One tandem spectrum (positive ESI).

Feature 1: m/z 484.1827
strong (>30%): 158.0814 [C7H12NO3+]
medium (5-30%): 74.0244 [C2H4NO2+] 112.0762 [C6H10NO+] 140.0707 [C7H10NO2+] 304.1190 [C16H18NO5+ (C6H12O6 lost)]
weak (<5%): 142.0865 291.0759 309.0853
Annotation: C22H30NO11+; most likely C22H29NO11 as [M+H]+. No structure assigned. A better scan would help confirm this. Estimated probability 0.77. Eluted at 2.3 min.

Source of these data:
Organism: Passiflora incarnata
Mass spectrometer: Orbitrap Fusion
Run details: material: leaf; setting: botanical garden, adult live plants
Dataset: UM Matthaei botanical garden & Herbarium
